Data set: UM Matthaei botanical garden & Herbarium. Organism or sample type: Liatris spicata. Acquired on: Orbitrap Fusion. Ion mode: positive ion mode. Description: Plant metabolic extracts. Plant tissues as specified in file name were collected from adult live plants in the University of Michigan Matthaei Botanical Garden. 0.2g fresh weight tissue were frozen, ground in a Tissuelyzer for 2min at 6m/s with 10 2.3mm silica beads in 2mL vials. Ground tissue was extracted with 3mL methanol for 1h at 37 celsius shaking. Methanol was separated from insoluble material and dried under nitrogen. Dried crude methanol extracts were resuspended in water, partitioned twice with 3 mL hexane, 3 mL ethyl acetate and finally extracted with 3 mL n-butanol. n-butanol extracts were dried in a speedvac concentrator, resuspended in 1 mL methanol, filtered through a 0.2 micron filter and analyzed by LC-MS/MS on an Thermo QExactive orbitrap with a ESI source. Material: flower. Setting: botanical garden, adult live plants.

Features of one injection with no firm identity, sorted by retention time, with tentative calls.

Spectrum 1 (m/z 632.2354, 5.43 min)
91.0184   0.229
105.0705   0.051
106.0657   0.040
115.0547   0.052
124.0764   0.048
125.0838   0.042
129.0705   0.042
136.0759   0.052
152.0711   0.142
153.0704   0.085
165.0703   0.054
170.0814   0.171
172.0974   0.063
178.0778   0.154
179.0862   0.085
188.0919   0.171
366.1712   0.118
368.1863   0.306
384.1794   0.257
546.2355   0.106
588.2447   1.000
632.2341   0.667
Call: Mass differences fit CO2 to 588.2447, C3H2O3 to 546.2355. Fragments with one fitting formula: 172.0974 C8H14NO3+, 170.0814 C8H12NO3+, 152.0711 C8H10NO2+, 136.0759 C8H10NO+, 115.0547 C9H7+, 105.0705 C8H9+. Candidate ion formulas, none certain: C31H38NO13+ (score 0.24, explains 100%). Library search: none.

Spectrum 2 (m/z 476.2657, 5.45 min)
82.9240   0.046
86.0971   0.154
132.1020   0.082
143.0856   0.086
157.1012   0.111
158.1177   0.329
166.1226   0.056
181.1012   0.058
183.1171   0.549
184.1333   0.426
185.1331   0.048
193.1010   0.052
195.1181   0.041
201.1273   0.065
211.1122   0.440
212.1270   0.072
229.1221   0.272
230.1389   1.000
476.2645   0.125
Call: Fragments with one fitting formula: 158.1177 C8H16NO2+, 157.1012 C12H13+, 143.0856 C11H11+, 132.1020 C6H14NO2+, 86.0971 C5H12N+. Commonly read as 86.0971 (leucine or isoleucine immonium), though other structures fit. Candidate ion formulas, none certain: C26H38NO7+ (score 0.40, explains 91%). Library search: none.

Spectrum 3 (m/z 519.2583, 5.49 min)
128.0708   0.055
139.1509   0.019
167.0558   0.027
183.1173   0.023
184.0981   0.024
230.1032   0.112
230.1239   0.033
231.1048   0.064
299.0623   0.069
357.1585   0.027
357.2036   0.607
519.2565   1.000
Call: Best ion formula, uncertain: C26H40NaO9+. This ion alone may not settle the call. Confidence 0.72.
Annotated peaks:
167.0558 = C5H11O6+
357.2036 = C20H30NaO4+ (C6H10O5 lost)
519.2565 = C26H40NaO9+ (precursor)

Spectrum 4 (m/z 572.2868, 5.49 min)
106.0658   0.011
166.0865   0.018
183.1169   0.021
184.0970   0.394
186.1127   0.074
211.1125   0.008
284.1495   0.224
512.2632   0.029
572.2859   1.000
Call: Candidate ion formulas, none certain: C31H42NO9+ (score 0.42, explains 100%); C26H47NNaO9S+ (score 0.08, explains 100%). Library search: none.

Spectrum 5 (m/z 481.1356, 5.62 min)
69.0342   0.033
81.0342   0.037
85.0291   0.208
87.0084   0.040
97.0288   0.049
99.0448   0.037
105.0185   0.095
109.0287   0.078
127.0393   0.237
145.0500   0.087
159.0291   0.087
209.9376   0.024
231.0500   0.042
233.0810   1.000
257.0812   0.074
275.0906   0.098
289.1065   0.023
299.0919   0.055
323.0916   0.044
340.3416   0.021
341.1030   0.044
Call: Candidate ion formulas, none certain: C22H25O12+ (score 0.56, explains 97%). Top candidate: [M+H]+ of C22H24O12. Under C22H25O12+: assigned ions: 341.1030 C19H17O6+, 323.0916 C19H15O5+, 299.0919 C17H15O5+, 275.0906 C15H15O5+, 257.0812 C15H13O4+, 233.0810 C13H13O4+, 231.0500 C9H11O7+, 159.0291 C6H7O5+, 145.0500 C6H9O4+, 127.0393 C6H7O3+, 109.0287 C6H5O2+, 105.0185 C3H5O4+, 97.0288 C5H5O2+, 85.0291 C4H5O2+. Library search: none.

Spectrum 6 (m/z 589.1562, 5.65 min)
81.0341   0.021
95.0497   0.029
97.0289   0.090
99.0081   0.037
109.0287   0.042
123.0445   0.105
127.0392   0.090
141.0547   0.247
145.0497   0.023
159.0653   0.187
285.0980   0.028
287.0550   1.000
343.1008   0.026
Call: Best ion formula, uncertain: C28H29O14+. Confidence 0.76.
Annotated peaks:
97.0289 = C5H5O2+
109.0287 = C6H5O2+
123.0445 = C7H7O2+
127.0392 = C6H7O3+
141.0547 = C7H9O3+
159.0653 = C7H11O4+
287.0550 = C15H11O6+

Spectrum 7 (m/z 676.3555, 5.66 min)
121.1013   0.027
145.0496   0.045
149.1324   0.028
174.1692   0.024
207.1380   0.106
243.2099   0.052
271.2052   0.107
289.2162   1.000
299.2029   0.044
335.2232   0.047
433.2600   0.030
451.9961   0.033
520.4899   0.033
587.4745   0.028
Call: Best ion formula, uncertain: C32H54NO14+. Confidence 0.51.
Possible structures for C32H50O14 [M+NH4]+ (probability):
CC1(C(=O)OC2OC(CO)C(O)C(O)C2O)CCCC2(C)C3CCC4(OC5OC(CO)C(O)C(O)C5O)CC3(C=C4CO)CCC12: 0.13
not listed: 0.87
Annotated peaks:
145.0496 = C6H9O4+
207.1380 = C13H19O2+
243.2099 = C18H27+
271.2052 = C19H27O+
289.2162 = C19H29O2+
335.2232 = C20H31O4+

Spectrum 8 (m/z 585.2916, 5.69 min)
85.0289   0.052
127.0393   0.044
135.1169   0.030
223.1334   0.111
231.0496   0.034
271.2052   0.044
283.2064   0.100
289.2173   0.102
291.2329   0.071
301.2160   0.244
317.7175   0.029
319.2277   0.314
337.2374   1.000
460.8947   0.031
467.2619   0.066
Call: Ion C29H45O12+, likely [M+H]+ of C29H44O12; structure open. Confidence 0.78.
Annotated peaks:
85.0289 = C4H5O2+
127.0393 = C6H7O3+
223.1334 = C13H19O3+
271.2052 = C19H27O+
283.2064 = C20H27O+
289.2173 = C19H29O2+
291.2329 = C19H31O2+
301.2160 = C20H29O2+
319.2277 = C20H31O3+
337.2374 = C20H33O4+

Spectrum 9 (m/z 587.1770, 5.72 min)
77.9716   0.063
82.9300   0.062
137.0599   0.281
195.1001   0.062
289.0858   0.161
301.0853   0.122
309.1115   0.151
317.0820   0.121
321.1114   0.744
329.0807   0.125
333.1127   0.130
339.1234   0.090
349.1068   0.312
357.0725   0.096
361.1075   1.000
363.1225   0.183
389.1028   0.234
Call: Best ion formula, uncertain: C27H32NaO13+. A better scan would help confirm this. Confidence 0.57.
Annotated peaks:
137.0599 = C8H9O2+
195.1001 = C9H16NaO3+
289.0858 = C19H13O3+
317.0820 = C20H13O4+
333.1127 = C21H17O4+
339.1234 = C20H19O5+

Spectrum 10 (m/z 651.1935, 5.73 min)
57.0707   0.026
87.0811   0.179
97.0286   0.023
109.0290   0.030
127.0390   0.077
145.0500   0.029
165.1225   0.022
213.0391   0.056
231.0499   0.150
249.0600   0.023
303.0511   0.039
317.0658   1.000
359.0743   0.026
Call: Best ion formula, uncertain: C30H35O16+. A better scan would help confirm this. Confidence 0.79.
Annotated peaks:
87.0811 = C5H11O+
127.0390 = C6H7O3+
213.0391 = C9H9O6+
231.0499 = C9H11O7+
317.0658 = C16H13O7+

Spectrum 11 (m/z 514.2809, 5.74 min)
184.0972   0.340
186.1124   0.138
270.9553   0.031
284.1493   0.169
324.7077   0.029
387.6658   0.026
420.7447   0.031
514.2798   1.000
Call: Candidate ion formulas, none certain: C29H40NO7+ (score 0.35, explains 67%). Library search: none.

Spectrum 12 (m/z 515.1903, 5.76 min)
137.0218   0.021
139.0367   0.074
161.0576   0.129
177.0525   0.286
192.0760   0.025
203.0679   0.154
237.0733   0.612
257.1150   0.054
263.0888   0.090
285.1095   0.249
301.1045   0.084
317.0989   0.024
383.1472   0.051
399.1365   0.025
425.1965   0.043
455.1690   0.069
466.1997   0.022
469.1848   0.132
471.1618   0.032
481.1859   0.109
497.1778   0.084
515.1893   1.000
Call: Best ion formula, uncertain: C27H31O10+. A better scan would help confirm this.

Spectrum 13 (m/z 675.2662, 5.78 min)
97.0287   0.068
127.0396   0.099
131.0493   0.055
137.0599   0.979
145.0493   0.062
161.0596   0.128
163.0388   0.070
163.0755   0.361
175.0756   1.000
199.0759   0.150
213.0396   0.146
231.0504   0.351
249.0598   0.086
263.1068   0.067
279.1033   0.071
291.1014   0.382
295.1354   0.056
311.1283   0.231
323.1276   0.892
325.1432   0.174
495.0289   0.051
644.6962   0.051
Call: Best ion formula, uncertain: C34H43O14+. Confidence 0.74.
Annotated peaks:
97.0287 = C5H5O2+
127.0396 = C6H7O3+
131.0493 = C9H7O+
137.0599 = C8H9O2+
145.0493 = C6H9O4+
161.0596 = C10H9O2+
163.0388 = C9H7O3+
163.0755 = C10H11O2+
175.0756 = C11H11O2+
199.0759 = C13H11O2+
213.0396 = C9H9O6+
231.0504 = C9H11O7+
249.0598 = C9H13O8+
263.1068 = C18H15O2+
279.1033 = C18H15O3+
291.1014 = C19H15O3+
311.1283 = C19H19O4+
323.1276 = C20H19O4+
325.1432 = C20H21O4+

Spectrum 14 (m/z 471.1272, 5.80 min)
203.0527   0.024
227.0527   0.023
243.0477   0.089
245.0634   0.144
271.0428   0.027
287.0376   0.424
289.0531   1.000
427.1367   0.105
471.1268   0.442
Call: Best ion formula, uncertain: C22H24NaO10+. Confidence 0.50.
Annotated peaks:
243.0477 = C8H12NaO7+
245.0634 = C8H14NaO7+
287.0376 = C9H12NaO9+ (C13H12O lost)
289.0531 = C9H14NaO9+ (C13H10O lost)
427.1367 = C21H24NaO8+ (CO2 lost)
471.1268 = C22H24NaO10+ (precursor)

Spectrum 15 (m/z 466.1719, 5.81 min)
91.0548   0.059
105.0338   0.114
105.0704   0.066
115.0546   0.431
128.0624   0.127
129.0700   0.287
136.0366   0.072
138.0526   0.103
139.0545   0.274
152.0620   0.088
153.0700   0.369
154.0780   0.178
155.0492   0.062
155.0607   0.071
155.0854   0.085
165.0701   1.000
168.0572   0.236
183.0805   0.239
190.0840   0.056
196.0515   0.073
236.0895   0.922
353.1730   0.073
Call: Best ion formula, uncertain: C22H28NO10+. A better scan would help confirm this. Confidence 0.61.
Annotated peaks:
91.0548 = C7H7+
105.0338 = C7H5O+
105.0704 = C8H9+
115.0546 = C9H7+
128.0624 = C10H8+•
129.0700 = C10H9+
139.0545 = C11H7+
153.0700 = C12H9+
154.0780 = C12H10+•
155.0492 = C11H7O+
155.0854 = C12H11+
165.0701 = C13H9+
168.0572 = C12H8O+•
183.0805 = C13H11O+

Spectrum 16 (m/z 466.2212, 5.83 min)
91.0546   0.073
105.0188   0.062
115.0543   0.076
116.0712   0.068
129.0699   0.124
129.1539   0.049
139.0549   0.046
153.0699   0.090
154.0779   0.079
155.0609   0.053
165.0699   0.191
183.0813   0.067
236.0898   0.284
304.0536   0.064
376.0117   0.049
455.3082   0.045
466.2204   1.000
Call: Fragments with one fitting formula: 129.0699 C10H9+, 116.0712 C5H10NO2+, 115.0543 C9H7+, 105.0188 C3H5O4+, 91.0546 C7H7+. Commonly read as 91.0546 (benzyl or tropylium), though other structures fit. Formula: undetermined. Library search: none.

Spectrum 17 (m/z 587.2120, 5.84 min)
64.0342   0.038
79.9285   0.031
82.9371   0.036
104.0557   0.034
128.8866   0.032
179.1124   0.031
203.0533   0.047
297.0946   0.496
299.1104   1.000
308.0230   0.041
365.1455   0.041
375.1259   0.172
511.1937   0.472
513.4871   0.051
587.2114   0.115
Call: Candidate ion formulas, none certain: C28H36NaO12+ (score 0.20, explains 72%). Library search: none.

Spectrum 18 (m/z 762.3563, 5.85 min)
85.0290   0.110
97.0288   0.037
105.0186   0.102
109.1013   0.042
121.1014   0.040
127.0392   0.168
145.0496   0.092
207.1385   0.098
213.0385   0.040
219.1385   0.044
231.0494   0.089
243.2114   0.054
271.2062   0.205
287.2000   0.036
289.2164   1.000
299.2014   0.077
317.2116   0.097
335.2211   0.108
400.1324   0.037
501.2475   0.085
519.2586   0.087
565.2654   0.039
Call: Fragments with one fitting formula: 127.0392 C6H7O3+, 105.0186 C3H5O4+, 85.0290 C4H5O2+. Formula: undetermined. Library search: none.

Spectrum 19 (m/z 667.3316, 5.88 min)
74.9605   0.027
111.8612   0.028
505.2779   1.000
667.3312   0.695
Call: Ion C32H52NaO13+, likely [M+Na]+ of C32H52O13; structure open. A better scan would help confirm this. Confidence 0.81.
Annotated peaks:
505.2779 = C26H42NaO8+ (C6H10O5 lost)
667.3312 = C32H52NaO13+ (precursor)

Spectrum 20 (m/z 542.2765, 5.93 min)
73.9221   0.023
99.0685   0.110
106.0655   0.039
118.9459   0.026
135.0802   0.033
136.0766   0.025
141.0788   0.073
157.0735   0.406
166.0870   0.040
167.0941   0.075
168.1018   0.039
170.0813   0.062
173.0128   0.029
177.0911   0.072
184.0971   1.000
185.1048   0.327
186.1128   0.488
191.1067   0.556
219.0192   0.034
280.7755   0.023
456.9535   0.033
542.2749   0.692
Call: Candidate ion formulas, none certain: C30H40NO8+ (score 0.27, explains 88%). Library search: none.

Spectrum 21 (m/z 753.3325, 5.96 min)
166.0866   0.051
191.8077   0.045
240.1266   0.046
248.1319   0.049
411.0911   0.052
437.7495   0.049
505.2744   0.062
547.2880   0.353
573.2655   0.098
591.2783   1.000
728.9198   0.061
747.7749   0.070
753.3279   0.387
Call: Best ion formula, uncertain: C35H54NaO16+. A better scan would help confirm this. Confidence 0.72.
Annotated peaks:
573.2655 = C29H42NaO10+ (C6H12O6 lost)
591.2783 = C29H44NaO11+ (C6H10O5 lost)
753.3279 = C35H54NaO16+ (precursor)

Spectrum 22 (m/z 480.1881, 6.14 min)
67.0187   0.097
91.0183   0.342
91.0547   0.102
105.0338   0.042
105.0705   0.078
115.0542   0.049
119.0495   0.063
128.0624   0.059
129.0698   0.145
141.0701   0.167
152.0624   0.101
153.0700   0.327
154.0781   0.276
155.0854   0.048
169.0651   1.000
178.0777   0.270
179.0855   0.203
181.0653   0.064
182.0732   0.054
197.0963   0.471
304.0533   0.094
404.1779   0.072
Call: Ion C23H30NO10+, likely [M+NH4]+ of C23H26O10; structure open. A better scan would help confirm this. Confidence 0.76.
Annotated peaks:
67.0187 = C4H3O+
91.0547 = C7H7+
105.0338 = C7H5O+
105.0705 = C8H9+
115.0542 = C9H7+
119.0495 = C8H7O+
129.0698 = C10H9+
141.0701 = C11H9+
152.0624 = C12H8+•
153.0700 = C12H9+
154.0781 = C12H10+•
155.0854 = C12H11+
169.0651 = C12H9O+
178.0777 = C14H10+•
179.0855 = C14H11+
181.0653 = C13H9O+
197.0963 = C14H13O+
